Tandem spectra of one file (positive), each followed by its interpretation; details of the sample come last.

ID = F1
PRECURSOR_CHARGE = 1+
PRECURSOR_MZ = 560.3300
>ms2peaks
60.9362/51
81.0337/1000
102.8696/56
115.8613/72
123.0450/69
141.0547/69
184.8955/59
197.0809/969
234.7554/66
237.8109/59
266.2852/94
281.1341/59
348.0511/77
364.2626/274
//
Small ions: 141.0547 C7H9O3+, 81.0337 C5H5O+. No confident formula. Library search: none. RT = 397 s

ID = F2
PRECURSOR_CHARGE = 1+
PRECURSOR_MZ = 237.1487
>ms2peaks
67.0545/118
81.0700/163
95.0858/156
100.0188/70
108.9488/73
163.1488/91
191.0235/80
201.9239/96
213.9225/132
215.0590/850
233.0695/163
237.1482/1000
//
Neutral losses: C2H2O3 to 163.1488. Composition C14H21O3+; not identified further. A better scan would help confirm this. RT = 406 s

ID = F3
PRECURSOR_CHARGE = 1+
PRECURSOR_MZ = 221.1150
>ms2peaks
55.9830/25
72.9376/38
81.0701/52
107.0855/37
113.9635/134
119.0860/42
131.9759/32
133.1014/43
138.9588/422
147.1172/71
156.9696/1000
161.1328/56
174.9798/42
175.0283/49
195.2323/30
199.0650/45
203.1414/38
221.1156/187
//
Likely inorganic or metal-containing ion. A better scan would help confirm this. Estimated probability 0.78. RT = 407 s

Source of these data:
Species: Mus musculus
Acquired on: Q Exactive
Sex: female
Method: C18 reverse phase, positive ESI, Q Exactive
Extract: methanol-water (1:1)
Material: ovary
Title: ABX 3D Mouse Plates 17-21
Repository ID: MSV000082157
